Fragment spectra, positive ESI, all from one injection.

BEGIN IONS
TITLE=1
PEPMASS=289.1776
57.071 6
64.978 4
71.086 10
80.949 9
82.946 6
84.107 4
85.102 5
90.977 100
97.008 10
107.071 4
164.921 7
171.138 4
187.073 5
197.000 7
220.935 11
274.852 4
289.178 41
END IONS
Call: The ion is C16H26NaO3+. Another ion of the same compound would help confirm this. Some main peaks are unassigned, so the spectrum may be mixed. The spectrum may be mixed. RT 1.6 min. CE 27.5.

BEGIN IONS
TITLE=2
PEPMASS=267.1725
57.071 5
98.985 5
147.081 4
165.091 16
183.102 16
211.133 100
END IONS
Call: The ion is C12H28O4P+. This scan alone may not settle the call. Some main peaks are unassigned, so the spectrum may be mixed. The spectrum may be mixed. RT 1.7 min. CE 27.5.

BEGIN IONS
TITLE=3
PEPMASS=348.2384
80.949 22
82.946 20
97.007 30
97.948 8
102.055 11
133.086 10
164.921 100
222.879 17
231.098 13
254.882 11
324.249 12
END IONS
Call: Tentative composition C17H34NO6+. This spectrum alone may not be enough to confirm it. Some main peaks are unassigned, so the spectrum may be mixed. RT 1.7 min. CE 27.5.

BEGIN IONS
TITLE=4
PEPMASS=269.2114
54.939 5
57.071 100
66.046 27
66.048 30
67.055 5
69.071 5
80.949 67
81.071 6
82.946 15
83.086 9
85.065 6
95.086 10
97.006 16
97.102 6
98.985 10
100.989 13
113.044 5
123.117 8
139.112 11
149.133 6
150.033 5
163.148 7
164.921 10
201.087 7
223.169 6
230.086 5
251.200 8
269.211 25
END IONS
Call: Tentative composition C16H29O3+. RT 1.8 min. CE 27.5.

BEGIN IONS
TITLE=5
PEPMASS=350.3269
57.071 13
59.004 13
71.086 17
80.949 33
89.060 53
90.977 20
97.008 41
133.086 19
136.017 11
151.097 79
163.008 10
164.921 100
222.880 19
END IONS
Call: The ion is C19H44NO4+. This scan alone may not settle the call. Some main peaks are unassigned, so the spectrum may be mixed. The spectrum may be mixed. RT 1.8 min. CE 27.5.

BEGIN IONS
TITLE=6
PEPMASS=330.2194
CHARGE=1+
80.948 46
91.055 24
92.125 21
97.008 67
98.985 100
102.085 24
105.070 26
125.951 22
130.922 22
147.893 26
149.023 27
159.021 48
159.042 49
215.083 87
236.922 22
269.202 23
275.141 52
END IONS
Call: Fragments with one fitting formula: 105.070 C8H9+, 91.055 C7H7+. The spectrum may be mixed. RT 1.8 min. CE 27.5.

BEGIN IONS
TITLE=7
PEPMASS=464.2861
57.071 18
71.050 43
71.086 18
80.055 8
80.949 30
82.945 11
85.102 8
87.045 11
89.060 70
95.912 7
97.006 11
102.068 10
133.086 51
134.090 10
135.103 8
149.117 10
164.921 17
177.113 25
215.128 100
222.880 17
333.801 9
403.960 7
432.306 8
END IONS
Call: Tentative composition C22H42NO9+. The spectrum may be mixed. RT 1.8 min. CE 27.5.
Peak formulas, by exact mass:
- 215.128 = C11H19O4+
- 177.113 = C8H17O4+
- 149.117 = C7H17O3+
- 135.103 = C6H15O3+
- 133.086 = C6H13O3+
- 89.060 = C4H9O2+
- 87.045 = C4H7O2+
- 85.102 = C6H13+
- 71.086 = C5H11+
- 71.050 = C4H7O+
- 57.071 = C4H9+

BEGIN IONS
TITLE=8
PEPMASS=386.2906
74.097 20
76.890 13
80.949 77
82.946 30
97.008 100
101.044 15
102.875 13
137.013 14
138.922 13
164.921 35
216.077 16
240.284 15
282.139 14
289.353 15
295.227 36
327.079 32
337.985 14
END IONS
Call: Neutral losses: C3H9NO2 to 295.227. Fragments with one fitting formula: 74.097 C4H12N+. RT 1.9 min. CE 27.5.

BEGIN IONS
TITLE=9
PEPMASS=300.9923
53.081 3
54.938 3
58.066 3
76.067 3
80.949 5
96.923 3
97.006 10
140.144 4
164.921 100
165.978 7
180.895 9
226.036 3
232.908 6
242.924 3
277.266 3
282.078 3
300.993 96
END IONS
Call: Reads as inorganic or metal-containing ion. The spectrum may be mixed. RT 2.1 min. CE 27.5.

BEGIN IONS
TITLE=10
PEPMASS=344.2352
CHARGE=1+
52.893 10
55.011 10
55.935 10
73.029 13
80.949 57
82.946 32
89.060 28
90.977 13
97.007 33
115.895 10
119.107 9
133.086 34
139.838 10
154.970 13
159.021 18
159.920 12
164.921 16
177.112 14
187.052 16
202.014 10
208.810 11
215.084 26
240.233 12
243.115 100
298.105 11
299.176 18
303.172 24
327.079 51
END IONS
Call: Fragments with one fitting formula: 133.086 C6H13O3+, 119.107 C6H15O2+, 89.060 C4H9O2+. RT 2.1 min. CE 27.5.

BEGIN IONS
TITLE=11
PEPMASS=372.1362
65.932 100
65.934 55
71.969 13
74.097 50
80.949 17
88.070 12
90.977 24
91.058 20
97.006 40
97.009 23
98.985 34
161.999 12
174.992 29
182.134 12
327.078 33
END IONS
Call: Neutral losses: C2H7N to 327.078. Fragments with one fitting formula: 74.097 C4H12N+. The spectrum may be mixed. RT 2.1 min. CE 27.5.

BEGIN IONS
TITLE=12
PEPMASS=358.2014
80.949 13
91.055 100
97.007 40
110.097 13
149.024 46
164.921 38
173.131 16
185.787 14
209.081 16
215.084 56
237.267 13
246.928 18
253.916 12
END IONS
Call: Tentative composition C21H28NO4+. Some main peaks are unassigned, so the spectrum may be mixed. RT 2.2 min. CE 27.5.

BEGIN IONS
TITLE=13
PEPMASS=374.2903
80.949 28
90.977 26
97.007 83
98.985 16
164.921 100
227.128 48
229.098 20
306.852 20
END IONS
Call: Tentative composition C20H40NO5+. Another ion of the same compound would help confirm this. Some main peaks are unassigned, so the spectrum may be mixed. The spectrum may be mixed. RT 2.2 min. CE 27.5.

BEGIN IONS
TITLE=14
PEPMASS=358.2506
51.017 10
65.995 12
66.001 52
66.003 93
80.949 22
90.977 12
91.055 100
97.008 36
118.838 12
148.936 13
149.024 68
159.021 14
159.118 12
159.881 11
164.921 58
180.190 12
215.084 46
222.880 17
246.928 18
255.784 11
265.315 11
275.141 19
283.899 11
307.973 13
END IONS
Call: Fragments with one fitting formula: 159.118 C12H15+, 91.055 C7H7+. The spectrum may be mixed. RT 2.3 min. CE 27.5.

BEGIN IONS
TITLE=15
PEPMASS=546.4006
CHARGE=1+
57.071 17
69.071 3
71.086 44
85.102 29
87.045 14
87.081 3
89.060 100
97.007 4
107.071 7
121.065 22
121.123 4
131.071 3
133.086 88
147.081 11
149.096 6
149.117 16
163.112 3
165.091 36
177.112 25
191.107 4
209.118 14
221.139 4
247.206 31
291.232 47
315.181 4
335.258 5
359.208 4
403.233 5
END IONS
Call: Tentatively CCCCCCCCCc1ccc(OCCOCCOCCOCCOCCOCCOCCO)cc1 or a related isomer (C29H52O8, [M+NH4]+). Likely class: Benzene and substituted derivatives. RT 2.3 min. CE 27.5.
Structure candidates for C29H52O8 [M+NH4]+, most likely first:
- 21% CCCCCCCCCc1ccc(OCCOCCOCCOCCOCCOCCOCCO)cc1
- 18% CCCCCCC(C)(C)c1ccc(OCCOCCOCCOCCOCCOCCOCCO)cc1
- 61% none of these
Peak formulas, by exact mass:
- 403.233 = C20H35O8+
- 315.181 = C16H27O6+
- 291.232 = C19H31O2+
- 247.206 = C17H27O+
- 209.118 = C12H17O3+
- 165.091 = C10H13O2+
- 149.117 = C7H17O3+
- 149.096 = C10H13O+
- 147.081 = C10H11O+
- 121.065 = C8H9O+
- 107.071 = C4H11O3+
- 87.045 = C4H7O2+
- 85.102 = C6H13+
- 71.086 = C5H11+
- 57.071 = C4H9+

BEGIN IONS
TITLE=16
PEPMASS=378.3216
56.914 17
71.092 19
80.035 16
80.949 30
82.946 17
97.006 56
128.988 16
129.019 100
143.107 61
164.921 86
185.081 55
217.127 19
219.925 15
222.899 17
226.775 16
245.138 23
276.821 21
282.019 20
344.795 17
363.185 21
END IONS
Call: The ion is C20H44NO5+. This scan alone may not settle the call. Some main peaks are unassigned, so the spectrum may be mixed. RT 2.3 min. CE 27.5.

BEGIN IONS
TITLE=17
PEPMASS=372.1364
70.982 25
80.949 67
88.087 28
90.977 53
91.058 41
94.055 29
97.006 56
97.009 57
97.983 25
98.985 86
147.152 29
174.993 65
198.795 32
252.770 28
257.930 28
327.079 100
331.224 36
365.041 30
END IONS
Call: Neutral losses: C2H7N to 327.079. Fragments with one fitting formula: 88.087 C3H10N3+. The spectrum may be mixed. RT 2.7 min. CE 27.5.

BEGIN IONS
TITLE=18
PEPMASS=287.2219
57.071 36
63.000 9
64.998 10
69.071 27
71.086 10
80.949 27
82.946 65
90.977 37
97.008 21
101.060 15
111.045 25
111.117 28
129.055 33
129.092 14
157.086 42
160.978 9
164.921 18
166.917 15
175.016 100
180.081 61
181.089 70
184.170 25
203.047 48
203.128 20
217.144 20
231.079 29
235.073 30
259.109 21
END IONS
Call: C16H31O4+; most likely C16H30O4 as [M+H]+. No structure assigned. Some main peaks are unassigned, so the spectrum may be mixed. The spectrum may be mixed. RT 2.7 min. CE 27.5.

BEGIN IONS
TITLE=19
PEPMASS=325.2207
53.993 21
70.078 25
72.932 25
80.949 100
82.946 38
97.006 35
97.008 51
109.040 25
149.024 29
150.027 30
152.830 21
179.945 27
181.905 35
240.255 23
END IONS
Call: The ion is C18H30NO4+. The selected precursor is its M+1 isotope peak. RT 2.8 min. CE 27.5.

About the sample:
Source: Homo sapiens
MS platform: Thermo Q Exactive Orbitrap
Preparation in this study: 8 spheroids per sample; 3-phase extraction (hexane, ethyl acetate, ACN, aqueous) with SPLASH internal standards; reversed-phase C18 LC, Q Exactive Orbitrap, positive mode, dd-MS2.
Extract: hexane phase
Strain: TERT-hWA
Treatment: adipogenic differentiation cocktail
Method: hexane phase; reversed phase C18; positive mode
Time: day 19
Material: Adipocyte spheroids
Study: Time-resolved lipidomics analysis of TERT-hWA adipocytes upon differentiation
